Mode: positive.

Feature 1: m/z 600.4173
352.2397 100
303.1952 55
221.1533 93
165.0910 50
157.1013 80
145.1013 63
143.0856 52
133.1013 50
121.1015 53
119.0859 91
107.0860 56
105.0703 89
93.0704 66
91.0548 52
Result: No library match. Formula candidates: C36H59NO4P+ (92% of fragment height). Fragments with one fitting formula: 157.1013 C12H13+, 145.1013 C11H13+, 143.0856 C11H11+, 133.1013 C10H13+, 121.1015 C9H13+, 119.0859 C9H11+, 107.0860 C8H11+, 105.0703 C8H9+, 93.0704 C7H9+, 91.0548 C7H7+. Possible markers: 91.0548 (benzyl or tropylium). Collision energy 27.5.

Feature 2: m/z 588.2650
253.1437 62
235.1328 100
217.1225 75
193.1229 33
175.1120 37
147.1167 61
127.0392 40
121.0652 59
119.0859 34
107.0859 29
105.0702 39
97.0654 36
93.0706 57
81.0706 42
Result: Ion formula probably C27H42NO13+. Confidence 0.59. Collision energy 27.5.
Fragment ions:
  m/z 81.0706 C6H9+
  m/z 93.0706 C7H9+
  m/z 97.0654 C6H9O+
  m/z 105.0702 C8H9+
  m/z 107.0859 C8H11+
  m/z 119.0859 C9H11+
  m/z 121.0652 C8H9O+
  m/z 127.0392 C6H7O3+
  m/z 147.1167 C11H15+
  m/z 175.1120 C12H15O+
  m/z 193.1229 C12H17O2+
  m/z 217.1225 C14H17O2+
  m/z 235.1328 C14H19O3+
  m/z 253.1437 C14H21O4+

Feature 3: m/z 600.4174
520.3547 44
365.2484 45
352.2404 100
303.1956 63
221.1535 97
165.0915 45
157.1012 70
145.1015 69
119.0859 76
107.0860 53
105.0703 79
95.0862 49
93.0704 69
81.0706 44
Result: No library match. No formula scored well. Fragments with one fitting formula: 165.0915 C10H13O2+, 157.1012 C12H13+, 145.1015 C11H13+, 119.0859 C9H11+, 107.0860 C8H11+, 105.0703 C8H9+, 93.0704 C7H9+. Collision energy 27.5.

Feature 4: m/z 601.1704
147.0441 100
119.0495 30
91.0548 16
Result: Ion formula probably C33H29O11+. Confidence 0.54. Collision energy 27.5.
Fragment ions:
  m/z 91.0548 C7H7+
  m/z 119.0495 C8H7O+
  m/z 147.0441 C9H7O2+

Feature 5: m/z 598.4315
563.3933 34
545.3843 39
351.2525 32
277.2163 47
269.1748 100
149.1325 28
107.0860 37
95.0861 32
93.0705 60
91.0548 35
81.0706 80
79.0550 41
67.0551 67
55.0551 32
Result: C33H60NO8+; most likely C33H56O8 as [M+NH4]+. No structure assigned. Confidence 0.79. Collision energy 27.5.
Fragment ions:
  m/z 55.0551 C4H7+
  m/z 67.0551 C5H7+
  m/z 79.0550 C6H7+
  m/z 81.0706 C6H9+
  m/z 91.0548 C7H7+
  m/z 93.0705 C7H9+
  m/z 95.0861 C7H11+
  m/z 107.0860 C8H11+
  m/z 149.1325 C11H17+
  m/z 269.1748 C15H25O4+
  m/z 277.2163 C18H29O2+
  m/z 351.2525 C21H35O4+
  m/z 545.3843 C33H53O6+ (loss of 2 H2O + NH3)
  m/z 563.3933 C33H55O7+ (loss of H2O + NH3)

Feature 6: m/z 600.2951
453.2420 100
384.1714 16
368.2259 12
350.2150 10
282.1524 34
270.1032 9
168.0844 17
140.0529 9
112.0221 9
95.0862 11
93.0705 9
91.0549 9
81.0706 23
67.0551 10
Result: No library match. Formula candidates: C28H46N3O9S+ (81% of fragment height). Fragments with one fitting formula: 95.0862 C7H11+, 91.0549 C7H7+. Collision energy 27.5.

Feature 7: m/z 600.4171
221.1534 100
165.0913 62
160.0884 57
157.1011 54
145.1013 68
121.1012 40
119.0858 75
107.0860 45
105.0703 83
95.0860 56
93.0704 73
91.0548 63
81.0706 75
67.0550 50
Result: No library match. No formula scored well. Fragments with one fitting formula: 165.0913 C10H13O2+, 157.1011 C12H13+, 145.1013 C11H13+, 121.1012 C9H13+, 119.0858 C9H11+, 107.0860 C8H11+, 105.0703 C8H9+, 95.0860 C7H11+, 93.0704 C7H9+, 91.0548 C7H7+. Possible markers: 91.0548 (benzyl or tropylium). Collision energy 27.5.

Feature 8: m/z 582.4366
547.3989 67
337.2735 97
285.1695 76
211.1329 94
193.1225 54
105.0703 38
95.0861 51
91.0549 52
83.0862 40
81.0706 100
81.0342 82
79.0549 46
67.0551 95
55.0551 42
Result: Ion formula probably C33H60NO7+. Collision energy 27.5.
Fragment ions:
  m/z 55.0551 C4H7+
  m/z 67.0551 C5H7+
  m/z 79.0549 C6H7+
  m/z 81.0342 C5H5O+
  m/z 81.0706 C6H9+
  m/z 83.0862 C6H11+
  m/z 91.0549 C7H7+
  m/z 95.0861 C7H11+
  m/z 105.0703 C8H9+
  m/z 193.1225 C12H17O2+
  m/z 211.1329 C12H19O3+
  m/z 285.1695 C15H25O5+
  m/z 337.2735 C21H37O3+
  m/z 547.3989 C33H55O6+ (loss of H2O + NH3)

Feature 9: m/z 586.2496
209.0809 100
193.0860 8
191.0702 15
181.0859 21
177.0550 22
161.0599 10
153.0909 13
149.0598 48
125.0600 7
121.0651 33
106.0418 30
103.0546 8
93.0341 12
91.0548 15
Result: [M+NH4]+ of C27H36O13; a weak lead is Citrusin B, COc1cc(C(O)C(CO)Oc2c(OC)cc(C=CCO)cc2OC)ccc1OC1OC(CO)C(O)C(O)C1O or something close to it. Confidence 0.52. Collision energy 27.5.
Candidates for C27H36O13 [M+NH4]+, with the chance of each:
  Citrusin B, COc1cc(C(O)C(CO)Oc2c(OC)cc(C=CCO)cc2OC)ccc1OC1OC(CO)C(O)C(O)C1O (0.29)
  Guaiacylglycerol beta-sinapyl ether 7-O-glucoside, COc1cc(C(OC2OC(CO)C(O)C(O)C2O)C(CO)Oc2c(OC)cc(C=CCO)cc2OC)ccc1O (0.11)
  COc1cc(C(O)C(CO)Oc2c(OC)cc(C=CCOC3OC(CO)C(O)C(O)C3O)cc2OC)ccc1O (0.03)
  not listed (0.57)
Fragment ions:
  m/z 91.0548 C7H7+
  m/z 93.0341 C6H5O+
  m/z 103.0546 C8H7+
  m/z 106.0418 C7H6O+•
  m/z 121.0651 C8H9O+
  m/z 125.0600 C7H9O2+
  m/z 149.0598 C9H9O2+
  m/z 153.0909 C9H13O2+
  m/z 161.0599 C10H9O2+
  m/z 177.0550 C10H9O3+
  m/z 181.0859 C10H13O3+
  m/z 191.0702 C11H11O3+
  m/z 193.0860 C11H13O3+
  m/z 209.0809 C11H13O4+

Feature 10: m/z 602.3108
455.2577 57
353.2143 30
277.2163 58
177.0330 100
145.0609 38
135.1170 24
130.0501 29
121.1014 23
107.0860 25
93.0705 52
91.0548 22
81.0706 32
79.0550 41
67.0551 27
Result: Ion formula probably C28H48N3O9S+. The call may need more than this one scan. Confidence 0.74. Collision energy 27.5.
Fragment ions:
  m/z 67.0551 C5H7+
  m/z 79.0550 C6H7+
  m/z 81.0706 C6H9+
  m/z 91.0548 C7H7+
  m/z 93.0705 C7H9+
  m/z 107.0860 C8H11+
  m/z 121.1014 C9H13+
  m/z 130.0501 C5H8NO3+
  m/z 135.1170 C10H15+
  m/z 145.0609 C5H9N2O3+
  m/z 277.2163 C18H29O2+
  m/z 353.2143 C20H33O3S+
  m/z 455.2577 C23H39N2O5S+

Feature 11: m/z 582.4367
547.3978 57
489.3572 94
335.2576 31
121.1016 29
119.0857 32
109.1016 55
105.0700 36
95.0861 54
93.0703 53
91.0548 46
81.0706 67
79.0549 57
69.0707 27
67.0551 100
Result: C33H60NO7+; most likely C33H56O7 as [M+NH4]+. No structure assigned. Confidence 0.77. Collision energy 27.5.
Fragment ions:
  m/z 67.0551 C5H7+
  m/z 69.0707 C5H9+
  m/z 79.0549 C6H7+
  m/z 81.0706 C6H9+
  m/z 91.0548 C7H7+
  m/z 93.0703 C7H9+
  m/z 95.0861 C7H11+
  m/z 105.0700 C8H9+
  m/z 109.1016 C8H13+
  m/z 119.0857 C9H11+
  m/z 121.1016 C9H13+
  m/z 335.2576 C21H35O3+
  m/z 489.3572 C30H49O5+ (loss of C3H11NO2)

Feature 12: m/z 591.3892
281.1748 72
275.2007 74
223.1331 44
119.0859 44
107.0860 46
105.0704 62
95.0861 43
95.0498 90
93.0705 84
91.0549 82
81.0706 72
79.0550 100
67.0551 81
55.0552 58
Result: C34H55O8+; most likely C34H54O8 as [M+H]+. No structure assigned. Confidence 0.79. Collision energy 27.5.
Fragment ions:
  m/z 55.0552 C4H7+
  m/z 67.0551 C5H7+
  m/z 79.0550 C6H7+
  m/z 81.0706 C6H9+
  m/z 91.0549 C7H7+
  m/z 93.0705 C7H9+
  m/z 95.0498 C6H7O+
  m/z 95.0861 C7H11+
  m/z 105.0704 C8H9+
  m/z 107.0860 C8H11+
  m/z 119.0859 C9H11+
  m/z 223.1331 C13H19O3+
  m/z 275.2007 C18H27O2+
  m/z 281.1748 C16H25O4+

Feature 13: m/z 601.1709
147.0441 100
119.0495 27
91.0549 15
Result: Ion formula probably C33H29O11+. Confidence 0.54. Collision energy 27.5.
Fragment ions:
  m/z 91.0549 C7H7+
  m/z 119.0495 C8H7O+
  m/z 147.0441 C9H7O2+

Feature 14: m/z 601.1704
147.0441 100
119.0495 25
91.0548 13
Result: Ion formula probably C33H29O11+. Confidence 0.54. Collision energy 27.5.
Fragment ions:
  m/z 91.0548 C7H7+
  m/z 119.0495 C8H7O+
  m/z 147.0441 C9H7O2+

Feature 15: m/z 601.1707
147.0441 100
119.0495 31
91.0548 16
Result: Ion formula probably C33H29O11+. Confidence 0.54. Collision energy 27.5.
Fragment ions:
  m/z 91.0548 C7H7+
  m/z 119.0495 C8H7O+
  m/z 147.0441 C9H7O2+

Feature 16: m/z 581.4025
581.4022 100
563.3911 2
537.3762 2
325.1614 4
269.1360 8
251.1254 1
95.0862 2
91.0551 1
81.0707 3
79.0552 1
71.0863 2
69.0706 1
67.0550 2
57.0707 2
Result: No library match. No formula scored well. Fragments with one fitting formula: 95.0862 C7H11+. Collision energy 27.5.

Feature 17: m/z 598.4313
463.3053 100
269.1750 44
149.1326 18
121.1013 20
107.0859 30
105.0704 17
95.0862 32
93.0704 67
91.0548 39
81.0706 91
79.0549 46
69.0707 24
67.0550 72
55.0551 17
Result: C33H60NO8+; most likely C33H56O8 as [M+NH4]+. No structure assigned. Confidence 0.81. Collision energy 27.5.
Fragment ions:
  m/z 55.0551 C4H7+
  m/z 67.0550 C5H7+
  m/z 69.0707 C5H9+
  m/z 79.0549 C6H7+
  m/z 81.0706 C6H9+
  m/z 91.0548 C7H7+
  m/z 93.0704 C7H9+
  m/z 95.0862 C7H11+
  m/z 105.0704 C8H9+
  m/z 107.0859 C8H11+
  m/z 121.1013 C9H13+
  m/z 149.1326 C11H17+
  m/z 269.1750 C15H25O4+

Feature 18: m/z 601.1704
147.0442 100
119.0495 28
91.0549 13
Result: Ion formula probably C33H29O11+. Confidence 0.54. Collision energy 27.5.
Fragment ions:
  m/z 91.0549 C7H7+
  m/z 119.0495 C8H7O+
  m/z 147.0442 C9H7O2+

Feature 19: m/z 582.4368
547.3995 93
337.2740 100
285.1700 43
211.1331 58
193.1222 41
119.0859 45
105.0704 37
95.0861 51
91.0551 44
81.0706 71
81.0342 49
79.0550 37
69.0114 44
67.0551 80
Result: Ion formula probably C33H60NO7+. Collision energy 27.5.
Fragment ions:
  m/z 67.0551 C5H7+
  m/z 79.0550 C6H7+
  m/z 81.0342 C5H5O+
  m/z 81.0706 C6H9+
  m/z 91.0551 C7H7+
  m/z 95.0861 C7H11+
  m/z 105.0704 C8H9+
  m/z 119.0859 C9H11+
  m/z 193.1222 C12H17O2+
  m/z 211.1331 C12H19O3+
  m/z 285.1700 C15H25O5+
  m/z 337.2740 C21H37O3+
  m/z 547.3995 C33H55O6+ (loss of H2O + NH3)

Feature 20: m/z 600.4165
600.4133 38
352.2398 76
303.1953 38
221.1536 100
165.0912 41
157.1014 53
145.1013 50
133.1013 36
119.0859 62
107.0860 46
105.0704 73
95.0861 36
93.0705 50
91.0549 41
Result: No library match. No formula scored well. Fragments with one fitting formula: 165.0912 C10H13O2+, 157.1014 C12H13+, 145.1013 C11H13+, 133.1013 C10H13+, 119.0859 C9H11+, 107.0860 C8H11+, 105.0704 C8H9+, 95.0861 C7H11+, 93.0705 C7H9+, 91.0549 C7H7+. Possible markers: 91.0549 (benzyl or tropylium). Collision energy 27.5.

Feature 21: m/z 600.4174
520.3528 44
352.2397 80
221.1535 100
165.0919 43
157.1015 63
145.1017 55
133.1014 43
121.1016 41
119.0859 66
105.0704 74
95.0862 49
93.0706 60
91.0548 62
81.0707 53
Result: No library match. No formula scored well. Fragments with one fitting formula: 157.1015 C12H13+, 145.1017 C11H13+, 133.1014 C10H13+, 121.1016 C9H13+, 119.0859 C9H11+, 105.0704 C8H9+, 91.0548 C7H7+. Possible markers: 91.0548 (benzyl or tropylium). Collision energy 27.5.

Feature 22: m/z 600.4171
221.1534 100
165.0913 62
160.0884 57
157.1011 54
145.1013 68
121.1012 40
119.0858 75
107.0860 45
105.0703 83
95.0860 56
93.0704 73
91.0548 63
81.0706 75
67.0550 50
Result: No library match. No formula scored well. Fragments with one fitting formula: 165.0913 C10H13O2+, 157.1011 C12H13+, 145.1013 C11H13+, 121.1012 C9H13+, 119.0858 C9H11+, 107.0860 C8H11+, 105.0703 C8H9+, 95.0860 C7H11+, 93.0704 C7H9+, 91.0548 C7H7+. Possible markers: 91.0548 (benzyl or tropylium). Collision energy 27.5.

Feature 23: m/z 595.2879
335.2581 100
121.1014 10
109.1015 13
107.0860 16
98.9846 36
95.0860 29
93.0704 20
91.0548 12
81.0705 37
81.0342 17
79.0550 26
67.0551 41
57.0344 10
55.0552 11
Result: Likely the lipid LPI 18:3 (C27H47O12P, [M+H]+). Confidence 0.70. Collision energy 27.5.
Fragment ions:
  m/z 55.0552 C4H7+
  m/z 57.0344 C3H5O+
  m/z 67.0551 C5H7+
  m/z 79.0550 C6H7+
  m/z 81.0342 C5H5O+
  m/z 81.0705 C6H9+
  m/z 91.0548 C7H7+
  m/z 93.0704 C7H9+
  m/z 95.0860 C7H11+
  m/z 98.9846 H4O4P+
  m/z 107.0860 C8H11+
  m/z 109.1015 C8H13+
  m/z 121.1014 C9H13+
  m/z 335.2581 C21H35O3+

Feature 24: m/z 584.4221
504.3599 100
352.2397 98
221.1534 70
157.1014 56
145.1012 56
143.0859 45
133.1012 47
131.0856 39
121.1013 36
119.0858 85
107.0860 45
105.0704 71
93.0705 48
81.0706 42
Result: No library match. No formula scored well. Fragments with one fitting formula: 157.1014 C12H13+, 145.1012 C11H13+, 143.0859 C11H11+, 133.1012 C10H13+, 131.0856 C10H11+, 121.1013 C9H13+, 119.0858 C9H11+, 107.0860 C8H11+, 105.0704 C8H9+, 93.0705 C7H9+. Collision energy 27.5.

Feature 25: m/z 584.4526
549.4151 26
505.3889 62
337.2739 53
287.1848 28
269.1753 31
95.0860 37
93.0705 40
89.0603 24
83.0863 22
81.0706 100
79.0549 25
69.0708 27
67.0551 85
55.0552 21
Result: C33H62NO7+; most likely C33H58O7 as [M+NH4]+. No structure assigned. Confidence 0.77. Collision energy 27.5.
Fragment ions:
  m/z 55.0552 C4H7+
  m/z 67.0551 C5H7+
  m/z 69.0708 C5H9+
  m/z 79.0549 C6H7+
  m/z 81.0706 C6H9+
  m/z 83.0863 C6H11+
  m/z 93.0705 C7H9+
  m/z 95.0860 C7H11+
  m/z 269.1753 C15H25O4+
  m/z 287.1848 C15H27O5+
  m/z 337.2739 C21H37O3+
  m/z 505.3889 C31H53O5+ (loss of C2H9NO2)
  m/z 549.4151 C33H57O6+ (loss of H2O + NH3)

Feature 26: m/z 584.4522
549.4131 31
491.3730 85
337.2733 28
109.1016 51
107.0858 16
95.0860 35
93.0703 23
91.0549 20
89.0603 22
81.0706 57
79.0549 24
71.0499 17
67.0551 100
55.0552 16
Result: C33H62NO7+; most likely C33H58O7 as [M+NH4]+. No structure assigned. Confidence 0.76. Collision energy 27.5.
Fragment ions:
  m/z 55.0552 C4H7+
  m/z 67.0551 C5H7+
  m/z 71.0499 C4H7O+
  m/z 79.0549 C6H7+
  m/z 81.0706 C6H9+
  m/z 91.0549 C7H7+
  m/z 93.0703 C7H9+
  m/z 95.0860 C7H11+
  m/z 107.0858 C8H11+
  m/z 109.1016 C8H13+
  m/z 337.2733 C21H37O3+
  m/z 491.3730 C30H51O5+ (loss of C3H11NO2)

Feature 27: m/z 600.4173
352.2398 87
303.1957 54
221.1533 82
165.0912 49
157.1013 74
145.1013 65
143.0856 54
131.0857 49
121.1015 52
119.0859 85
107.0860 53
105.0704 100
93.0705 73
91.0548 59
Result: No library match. No formula scored well. Fragments with one fitting formula: 165.0912 C10H13O2+, 157.1013 C12H13+, 145.1013 C11H13+, 143.0856 C11H11+, 131.0857 C10H11+, 121.1015 C9H13+, 119.0859 C9H11+, 107.0860 C8H11+, 105.0704 C8H9+, 93.0705 C7H9+, 91.0548 C7H7+. Possible markers: 91.0548 (benzyl or tropylium). Collision energy 27.5.

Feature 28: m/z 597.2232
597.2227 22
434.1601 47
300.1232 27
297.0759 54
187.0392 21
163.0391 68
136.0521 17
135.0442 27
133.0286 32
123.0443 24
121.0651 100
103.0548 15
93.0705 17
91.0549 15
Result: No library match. Formula candidates: C34H33N2O8+ (100% of fragment height). Fragments with one fitting formula: 123.0443 C7H7O2+, 121.0651 C8H9O+, 103.0548 C8H7+, 93.0705 C7H9+, 91.0549 C7H7+. Collision energy 27.5.

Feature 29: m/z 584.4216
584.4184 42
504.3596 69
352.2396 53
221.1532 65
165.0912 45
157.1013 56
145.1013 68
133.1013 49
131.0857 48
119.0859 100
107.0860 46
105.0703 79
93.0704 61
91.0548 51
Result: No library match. Formula candidates: C38H54N3O2+ (92% of fragment height). Fragments with one fitting formula: 157.1013 C12H13+, 145.1013 C11H13+, 133.1013 C10H13+, 131.0857 C10H11+, 119.0859 C9H11+, 107.0860 C8H11+, 105.0703 C8H9+, 93.0704 C7H9+, 91.0548 C7H7+. Possible markers: 91.0548 (benzyl or tropylium). Collision energy 27.5.

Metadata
Source given for the study: Persicaria chinensis
Instrument: Q Exactive
Dataset: Reference metabolome of Persicaria chinensis, several tissues, redundant spectra removed
